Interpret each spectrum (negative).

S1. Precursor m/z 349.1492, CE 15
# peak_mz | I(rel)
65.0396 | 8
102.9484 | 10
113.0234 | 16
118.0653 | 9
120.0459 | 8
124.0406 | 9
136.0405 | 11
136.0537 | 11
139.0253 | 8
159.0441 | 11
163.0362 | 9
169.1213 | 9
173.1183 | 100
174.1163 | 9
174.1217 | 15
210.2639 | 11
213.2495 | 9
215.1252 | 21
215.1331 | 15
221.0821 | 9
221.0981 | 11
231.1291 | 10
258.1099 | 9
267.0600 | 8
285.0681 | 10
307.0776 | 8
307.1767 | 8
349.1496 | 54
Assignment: Mass differences fit C6H8O6 to 173.1183. It comes off at 3.3 min.

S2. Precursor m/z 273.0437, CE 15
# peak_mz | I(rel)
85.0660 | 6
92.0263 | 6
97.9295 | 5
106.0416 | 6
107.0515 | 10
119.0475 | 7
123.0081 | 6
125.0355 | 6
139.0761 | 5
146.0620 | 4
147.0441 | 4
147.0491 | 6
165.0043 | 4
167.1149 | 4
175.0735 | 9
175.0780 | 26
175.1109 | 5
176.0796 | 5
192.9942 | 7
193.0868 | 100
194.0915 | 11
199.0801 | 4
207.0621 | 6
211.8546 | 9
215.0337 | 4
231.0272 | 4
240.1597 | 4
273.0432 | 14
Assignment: Best ion formula, uncertain: C11H13O6S-. The call may need more than this one scan. Estimated probability 0.68. It comes off at 3.7 min.
Possible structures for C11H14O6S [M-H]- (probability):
  [4-(4-hydroxybut-1-enyl)-2-methoxyphenyl] hydrogen sulfate, COc1cc(C=CCCO)ccc1OS(=O)(=O)O: 0.07
  COc1cc(C=CC(C)O)ccc1OS(=O)(=O)O (in silico): 0.04
  other: 0.89
Peak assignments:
  m/z 85.0660 C5H9O-
  m/z 107.0515 C7H7O-
  m/z 139.0761 C8H11O2-
  m/z 147.0441 C9H7O2-
  m/z 175.0780 C11H11O2- (H2O4S lost)
  m/z 193.0868 C11H13O3- (SO3 lost)
  m/z 273.0432 precursor

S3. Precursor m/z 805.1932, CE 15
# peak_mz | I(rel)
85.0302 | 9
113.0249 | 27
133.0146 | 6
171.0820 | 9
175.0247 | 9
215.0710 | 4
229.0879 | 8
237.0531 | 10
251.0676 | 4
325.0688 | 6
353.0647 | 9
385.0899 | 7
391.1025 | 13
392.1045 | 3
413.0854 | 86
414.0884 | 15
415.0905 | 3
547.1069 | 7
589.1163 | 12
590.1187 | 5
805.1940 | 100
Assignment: No confident match or formula. It comes off at 3.7 min.

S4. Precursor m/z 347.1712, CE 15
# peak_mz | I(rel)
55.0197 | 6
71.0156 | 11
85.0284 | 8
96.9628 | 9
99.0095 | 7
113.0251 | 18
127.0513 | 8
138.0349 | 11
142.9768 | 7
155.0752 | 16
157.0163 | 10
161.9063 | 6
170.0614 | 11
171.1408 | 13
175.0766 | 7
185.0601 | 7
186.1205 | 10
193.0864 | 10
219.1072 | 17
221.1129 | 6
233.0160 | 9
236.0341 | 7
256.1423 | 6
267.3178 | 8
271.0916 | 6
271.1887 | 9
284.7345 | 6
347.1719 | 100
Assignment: Best ion formula, uncertain: C16H27O8-. It comes off at 3.9 min.

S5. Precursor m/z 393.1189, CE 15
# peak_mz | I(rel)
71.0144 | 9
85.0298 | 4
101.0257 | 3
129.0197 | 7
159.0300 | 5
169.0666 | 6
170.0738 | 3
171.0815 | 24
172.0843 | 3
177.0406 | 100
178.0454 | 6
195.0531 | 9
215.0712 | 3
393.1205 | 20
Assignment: C19H21O9-; most likely C19H22O9 as [M-H]-. No structure assigned. Estimated probability 0.89. It comes off at 3.9 min.
Peak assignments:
  m/z 71.0144 C3H3O2-
  m/z 129.0197 C5H5O4-
  m/z 159.0300 C6H7O5-
  m/z 169.0666 C12H9O-
  m/z 171.0815 C12H11O-
  m/z 177.0406 C6H9O6-
  m/z 393.1205 precursor

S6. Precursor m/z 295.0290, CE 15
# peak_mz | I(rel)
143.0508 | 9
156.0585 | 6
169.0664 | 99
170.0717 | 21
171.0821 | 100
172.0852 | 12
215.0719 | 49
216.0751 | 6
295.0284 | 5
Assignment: Tentatively Desmethylnaproxen-6-O-sulfate, CC(C(=O)O)c1ccc2cc(OS(=O)(=O)O)ccc2c1 (C13H12O6S, [M-H]-). Class: Naphthalenes. Estimated probability 0.50. It comes off at 3.9 min.
Possible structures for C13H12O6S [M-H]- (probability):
  Desmethylnaproxen-6-O-sulfate, CC(C(=O)O)c1ccc2cc(OS(=O)(=O)O)ccc2c1: 0.50
  other: 0.50
Peak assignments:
  m/z 143.0508 C10H7O-
  m/z 169.0664 C12H9O-
  m/z 171.0821 C12H11O-
  m/z 215.0719 C13H11O3- (SO3 lost)
  m/z 295.0284 precursor

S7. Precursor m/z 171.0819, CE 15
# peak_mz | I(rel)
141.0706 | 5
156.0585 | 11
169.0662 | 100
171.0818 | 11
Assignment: Composition C12H11O-; not identified further. Possibly formed in the source. It comes off at 4.0 min.

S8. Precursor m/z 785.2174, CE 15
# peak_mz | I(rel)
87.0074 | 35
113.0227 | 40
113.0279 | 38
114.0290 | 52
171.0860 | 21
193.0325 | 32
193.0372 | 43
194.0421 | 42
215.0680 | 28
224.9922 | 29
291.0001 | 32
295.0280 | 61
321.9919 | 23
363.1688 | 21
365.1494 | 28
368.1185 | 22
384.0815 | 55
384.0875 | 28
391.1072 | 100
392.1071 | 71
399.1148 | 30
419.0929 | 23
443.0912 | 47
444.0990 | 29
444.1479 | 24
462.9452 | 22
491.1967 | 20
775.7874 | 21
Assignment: The ion at 392.1071 would be the monomer if this is a proton-bound dimer. It comes off at 4.2 min.

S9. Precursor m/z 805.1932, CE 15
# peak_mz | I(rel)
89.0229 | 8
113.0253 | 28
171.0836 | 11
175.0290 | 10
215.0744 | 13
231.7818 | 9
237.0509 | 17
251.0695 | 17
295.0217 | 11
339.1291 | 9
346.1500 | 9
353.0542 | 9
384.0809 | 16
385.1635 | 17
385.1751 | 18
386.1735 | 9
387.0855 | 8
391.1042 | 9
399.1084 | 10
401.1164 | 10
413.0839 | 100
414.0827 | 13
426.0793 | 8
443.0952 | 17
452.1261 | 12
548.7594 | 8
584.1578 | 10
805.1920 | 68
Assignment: No confident match or formula. It comes off at 4.2 min.

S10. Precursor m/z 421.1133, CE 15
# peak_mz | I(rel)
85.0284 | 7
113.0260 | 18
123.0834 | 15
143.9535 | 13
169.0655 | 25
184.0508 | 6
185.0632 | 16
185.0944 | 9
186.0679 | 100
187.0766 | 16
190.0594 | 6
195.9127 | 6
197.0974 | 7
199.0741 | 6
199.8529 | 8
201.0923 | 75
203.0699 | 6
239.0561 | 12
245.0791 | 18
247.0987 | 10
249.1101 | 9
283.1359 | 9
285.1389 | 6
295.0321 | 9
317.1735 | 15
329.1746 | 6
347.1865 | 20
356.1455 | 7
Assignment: Mass differences fit C6H8O6 to 245.0791. It comes off at 4.2 min.

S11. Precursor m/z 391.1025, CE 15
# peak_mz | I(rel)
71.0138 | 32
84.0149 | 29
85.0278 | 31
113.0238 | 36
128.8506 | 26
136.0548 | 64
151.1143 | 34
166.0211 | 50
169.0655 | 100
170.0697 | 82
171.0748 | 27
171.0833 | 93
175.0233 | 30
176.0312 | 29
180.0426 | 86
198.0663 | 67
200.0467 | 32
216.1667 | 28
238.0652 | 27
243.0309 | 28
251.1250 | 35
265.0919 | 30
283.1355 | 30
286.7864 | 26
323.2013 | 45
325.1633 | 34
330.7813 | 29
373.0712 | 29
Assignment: Best ion formula, uncertain: C19H19O9-. Some main peaks are unassigned, so the spectrum may be mixed. It comes off at 4.6 min.

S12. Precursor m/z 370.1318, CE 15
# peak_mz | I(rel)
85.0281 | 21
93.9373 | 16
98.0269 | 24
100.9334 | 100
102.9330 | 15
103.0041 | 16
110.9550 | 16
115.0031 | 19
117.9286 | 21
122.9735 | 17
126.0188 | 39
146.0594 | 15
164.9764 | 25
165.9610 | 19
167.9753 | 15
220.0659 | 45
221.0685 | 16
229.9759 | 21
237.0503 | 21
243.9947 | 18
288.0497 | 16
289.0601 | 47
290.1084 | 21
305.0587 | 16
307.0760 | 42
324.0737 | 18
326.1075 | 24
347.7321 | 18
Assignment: Unknown. It comes off at 4.6 min.

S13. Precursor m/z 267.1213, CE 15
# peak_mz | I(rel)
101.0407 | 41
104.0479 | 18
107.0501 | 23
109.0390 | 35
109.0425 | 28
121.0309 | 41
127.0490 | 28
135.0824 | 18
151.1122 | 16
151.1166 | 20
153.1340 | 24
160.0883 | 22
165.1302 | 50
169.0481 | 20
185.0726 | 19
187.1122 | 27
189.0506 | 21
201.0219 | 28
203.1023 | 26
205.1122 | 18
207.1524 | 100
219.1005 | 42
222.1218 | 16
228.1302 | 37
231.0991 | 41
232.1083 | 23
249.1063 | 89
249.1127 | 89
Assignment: Composition C12H20NaO5-; not identified further. Another ion of the same compound would help confirm this. Some main peaks are unassigned, so the spectrum may be mixed. It comes off at 4.8 min.

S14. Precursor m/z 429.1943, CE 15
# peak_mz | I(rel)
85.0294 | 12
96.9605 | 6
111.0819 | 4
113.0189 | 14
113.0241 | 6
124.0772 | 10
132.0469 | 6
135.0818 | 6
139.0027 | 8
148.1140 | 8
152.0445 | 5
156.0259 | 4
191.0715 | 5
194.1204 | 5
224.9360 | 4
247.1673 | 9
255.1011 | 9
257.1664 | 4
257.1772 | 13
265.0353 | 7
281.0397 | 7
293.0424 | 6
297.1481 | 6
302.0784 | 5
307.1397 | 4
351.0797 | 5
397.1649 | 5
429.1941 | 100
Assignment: Not annotated. It comes off at 5.2 min.

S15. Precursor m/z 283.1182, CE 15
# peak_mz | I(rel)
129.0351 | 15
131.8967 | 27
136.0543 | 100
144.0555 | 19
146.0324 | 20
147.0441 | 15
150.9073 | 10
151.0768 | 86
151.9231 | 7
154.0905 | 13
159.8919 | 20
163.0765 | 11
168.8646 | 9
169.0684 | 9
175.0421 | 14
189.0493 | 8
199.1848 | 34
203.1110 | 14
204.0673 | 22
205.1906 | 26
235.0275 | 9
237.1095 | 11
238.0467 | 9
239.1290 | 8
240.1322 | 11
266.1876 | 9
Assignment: Best ion formula, uncertain: C14H19O6-. It comes off at 5.2 min.

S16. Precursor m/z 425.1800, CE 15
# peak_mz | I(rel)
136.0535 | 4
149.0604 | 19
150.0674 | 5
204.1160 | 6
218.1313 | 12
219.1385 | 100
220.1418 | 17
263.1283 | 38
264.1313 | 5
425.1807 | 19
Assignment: C21H29O9-; most likely C21H30O9 as [M-H]-. No structure assigned. Estimated probability 0.79. It comes off at 5.3 min.
Possible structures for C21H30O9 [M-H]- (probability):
  gamma-CEHC Glc, Cc1c(OC2OC(CO)C(O)C(O)C2O)cc2c(c1C)OC(C)(CCC(=O)O)CC2: 0.44
  other: 0.56
Peak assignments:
  m/z 149.0604 C9H9O2-
  m/z 219.1385 C14H19O2-
  m/z 263.1283 C15H19O4-
  m/z 425.1807 precursor

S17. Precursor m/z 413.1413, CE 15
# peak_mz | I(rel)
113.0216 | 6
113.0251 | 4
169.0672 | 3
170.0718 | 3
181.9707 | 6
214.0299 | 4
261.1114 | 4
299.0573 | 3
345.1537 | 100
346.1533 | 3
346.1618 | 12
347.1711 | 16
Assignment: Best ion formula, uncertain: C17H26NaO10-. Another ion of the same compound would help confirm this. Estimated probability 0.79. It comes off at 5.3 min.
Peak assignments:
  m/z 113.0216 C3H6NaO3-
  m/z 113.0251 C5H5O3-

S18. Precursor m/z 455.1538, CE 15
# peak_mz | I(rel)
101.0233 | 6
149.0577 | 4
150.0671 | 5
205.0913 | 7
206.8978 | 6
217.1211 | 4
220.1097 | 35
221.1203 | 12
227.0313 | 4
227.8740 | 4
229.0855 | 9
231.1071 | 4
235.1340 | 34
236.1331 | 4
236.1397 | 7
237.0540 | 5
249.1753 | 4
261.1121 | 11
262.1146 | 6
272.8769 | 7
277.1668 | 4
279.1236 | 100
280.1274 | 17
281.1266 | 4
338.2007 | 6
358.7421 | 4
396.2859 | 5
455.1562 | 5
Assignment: Best ion formula, uncertain: C21H27O11-. A better scan would help confirm this. Estimated probability 0.73. It comes off at 5.4 min.
Peak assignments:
  m/z 101.0233 C4H5O3-
  m/z 221.1203 C13H17O3-
  m/z 229.0855 C14H13O3-
  m/z 235.1340 C14H19O3-
  m/z 237.0540 C15H9O3-
  m/z 261.1121 C15H17O4-
  m/z 279.1236 C15H19O5-
  m/z 455.1562 precursor

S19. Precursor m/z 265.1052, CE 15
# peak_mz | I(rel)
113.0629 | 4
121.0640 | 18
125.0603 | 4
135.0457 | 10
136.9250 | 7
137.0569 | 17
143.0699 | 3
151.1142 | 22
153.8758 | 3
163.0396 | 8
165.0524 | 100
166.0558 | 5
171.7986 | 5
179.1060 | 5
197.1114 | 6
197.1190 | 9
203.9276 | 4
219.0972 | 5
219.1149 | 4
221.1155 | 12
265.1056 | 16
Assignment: C12H18NaO5-; most likely C12H20O5 as [M+Na-2H]-. No structure assigned. Another ion of the same compound would help confirm this. Estimated probability 0.90. It comes off at 5.4 min.
Peak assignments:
  m/z 121.0640 C6H10NaO-
  m/z 135.0457 C8H7O2-
  m/z 151.1142 C10H15O-
  m/z 163.0396 C9H7O3-
  m/z 165.0524 C7H10NaO3-
  m/z 179.1060 C9H16NaO2- (C3H2O3 lost)
  m/z 197.1190 C11H17O3- (CHNaO2 lost)
  m/z 221.1155 C11H18NaO3- (CO2 lost)
  m/z 265.1056 precursor

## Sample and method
Acquired on: Waters SYNAPT G2-S
